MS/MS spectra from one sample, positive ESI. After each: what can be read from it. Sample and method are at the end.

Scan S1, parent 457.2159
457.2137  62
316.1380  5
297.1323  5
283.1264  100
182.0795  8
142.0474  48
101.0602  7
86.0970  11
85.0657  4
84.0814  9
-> Small ions: 101.0602 C5H9O2+, 86.0970 C5H12N+, 84.0814 C5H10N+. No confident formula. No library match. Observed at 3.2 min.

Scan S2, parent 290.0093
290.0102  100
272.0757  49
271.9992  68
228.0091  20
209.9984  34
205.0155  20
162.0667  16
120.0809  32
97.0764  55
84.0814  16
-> Precursor loses H2O to 271.9992. Small ions: 84.0814 C5H10N+. Possible markers: 84.0814 (lysine or pipecolate immonium). No confident formula. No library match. Observed at 3.2 min.

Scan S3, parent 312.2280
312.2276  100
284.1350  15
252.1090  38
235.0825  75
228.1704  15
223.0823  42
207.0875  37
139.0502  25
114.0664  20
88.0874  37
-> Small ions: 139.0502 C6H7N2O2+, 114.0664 C4H8N3O+, 88.0874 C3H10N3+. No confident formula. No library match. Observed at 3.2 min.

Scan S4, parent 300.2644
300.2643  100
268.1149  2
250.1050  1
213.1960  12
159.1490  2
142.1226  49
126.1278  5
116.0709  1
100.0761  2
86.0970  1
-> Candidate ion formulas, none certain: C16H34N3O2+ (75% of fragment height). If right, neutral C16H33N3O2, [M+H]+. Under C16H34N3O2+: main product ions: 213.1960 C12H25N2O+, 159.1490 C8H19N2O+, 142.1226 C8H16NO+, 126.1278 C8H16N+. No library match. Observed at 3.2 min.

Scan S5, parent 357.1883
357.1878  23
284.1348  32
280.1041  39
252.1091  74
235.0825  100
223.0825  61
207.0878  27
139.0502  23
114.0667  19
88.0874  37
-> Small ions: 139.0502 C6H7N2O2+, 114.0667 C4H8N3O+, 88.0874 C3H10N3+. No confident formula. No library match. Observed at 3.2 min.

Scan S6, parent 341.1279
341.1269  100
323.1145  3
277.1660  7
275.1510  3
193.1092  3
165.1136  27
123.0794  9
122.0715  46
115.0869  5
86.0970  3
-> Small ions: 165.1136 C8H13N4+, 122.0715 C6H8N3+, 115.0869 C5H11N2O+, 86.0970 C5H12N+. Candidate ion formulas, none certain: C14H21N4O4S+ (96% of fragment height). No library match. Observed at 3.2 min.

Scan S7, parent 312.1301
284.1352  19 = C11H18N5O4+ (CO lost)
252.1090  48 = C10H14N5O3+ (C2H4O2 lost)
235.0825  100 = C10H11N4O3+ (C2H7NO2 lost)
223.0825  54 = C9H11N4O3+ (C3H7NO2 lost)
207.0876  51 = C9H11N4O2+
195.0877  13 = C8H11N4O2+
171.0763  13 = C7H11N2O3+
139.0502  36 = C6H7N2O2+
114.0664  27 = C4H8N3O+
88.0875  47 = C3H10N3+
-> Ion C12H18N5O5+, likely [M+H]+ of C12H17N5O5; structure open. (p = 0.87). Observed at 3.1 min.

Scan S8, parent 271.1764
271.1752  14 = C12H23N4O3+ (precursor)
226.1553  4 = C11H20N3O2+ (CH3NO lost)
186.9865  33
182.0965  6
156.1131  100 = C7H14N3O+
128.1183  7 = C6H14N3+
116.0709  6 = C5H10NO2+
114.0553  3
86.0970  23 = C5H12N+
83.0497  5 = C5H7O+
-> Ion C12H23N4O3+, likely [M+H]+ of C12H22N4O3; structure open. Class: Carboxylic acids and derivatives. (p = 0.70). Observed at 3.1 min.

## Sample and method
Source given for the study: environmental samples
Instrument: Q Exactive
Preparation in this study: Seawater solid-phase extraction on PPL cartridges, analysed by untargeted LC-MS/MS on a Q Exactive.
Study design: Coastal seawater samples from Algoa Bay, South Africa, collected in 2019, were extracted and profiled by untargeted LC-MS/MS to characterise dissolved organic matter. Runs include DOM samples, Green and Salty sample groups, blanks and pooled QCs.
Extract: PPL solid-phase extraction
Material: coastal sea water DOM
Project: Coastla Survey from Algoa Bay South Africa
